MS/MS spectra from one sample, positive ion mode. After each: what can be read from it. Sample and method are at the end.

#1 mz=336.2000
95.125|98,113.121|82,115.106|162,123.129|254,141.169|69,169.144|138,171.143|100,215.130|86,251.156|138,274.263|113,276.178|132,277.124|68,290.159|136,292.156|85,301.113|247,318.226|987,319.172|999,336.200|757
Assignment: Mass differences fit C2H6O to 290.159, C2H4O2 to 276.178. Observed at 0.6 min.

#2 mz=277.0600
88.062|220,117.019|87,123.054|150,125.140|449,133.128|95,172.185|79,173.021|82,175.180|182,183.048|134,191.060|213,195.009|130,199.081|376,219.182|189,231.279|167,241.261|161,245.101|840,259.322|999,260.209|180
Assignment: Mass differences fit C3H2O3 to 191.060. By mass alone: 117.019 C4H5O4+. Observed at 2.9 min.

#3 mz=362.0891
207.006|490,207.959|40,265.092|999 C10H17O8+,266.219|45,282.198|80,330.246|37,344.215|33,345.284|30
Assignment: [M+Na]+ of C12H21NO8S; probably topiramate, CC1(C)OC2COC3(COS(N)(=O)=O)OC(C)(C)OC3C2O1 or a near isomer. Class: Dioxolopyrans. This scan alone may not settle the call. Estimated probability 0.87. Observed at 3.0 min.
Ranked candidates for C12H21NO8S [M+Na]+: topiramate, CC1(C)OC2COC3(COS(N)(=O)=O)OC(C)(C)OC3C2O1, p=0.87; other, p=0.13

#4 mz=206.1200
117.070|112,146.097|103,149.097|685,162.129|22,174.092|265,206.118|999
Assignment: By mass alone: 149.097 C10H13O+, 146.097 C10H12N+. Observed at 3.1 min.

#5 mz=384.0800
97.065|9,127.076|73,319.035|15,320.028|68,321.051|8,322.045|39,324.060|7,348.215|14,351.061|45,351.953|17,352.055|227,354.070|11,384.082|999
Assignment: Mass differences fit CH4O to 352.055. By mass alone: 127.076 C7H11O2+. Observed at 3.3 min.

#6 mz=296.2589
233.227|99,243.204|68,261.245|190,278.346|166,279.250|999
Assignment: The ion is C18H34NO2+. This scan alone may not settle the call. Much of the strong signal is not assigned to this ion. Observed at 3.8 min.

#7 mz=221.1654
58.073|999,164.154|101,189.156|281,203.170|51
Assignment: Tentative composition C13H21N2O+. Much of the strong signal is not assigned to this ion. Observed at 4.0 min.

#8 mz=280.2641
95.086|169 C7H11+,97.101|78 C7H13+,109.101|165 C8H13+,114.092|86 C6H12NO+,123.117|118 C9H15+,128.107|83 C7H14NO+,133.102|99 C10H13+,135.117|95 C10H15+,147.117|90 C11H15+,149.133|104 C11H17+,151.149|81 C11H19+,161.133|94,163.148|86 C12H19+,165.164|90 C12H21+,179.180|84 C13H23+,245.227|651 C18H29+,263.238|838 C18H31O+,280.264|999 C18H34NO+ precursor
Assignment: Tentatively the lipid FA 18:2 amide (C18H33NO, [M+H]+). Estimated probability 0.60. Observed at 5.3 min.

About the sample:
Acquired on: LTQ Velos ETD
Run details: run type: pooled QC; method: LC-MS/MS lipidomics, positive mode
Study: Undiagnosed Disease Network Study Results, CSF lipidomics and metabolomics
Tags: metabolomics, lipidomics, rare disease, cerebrospinal fluid, undiagnosed diseases
MassIVE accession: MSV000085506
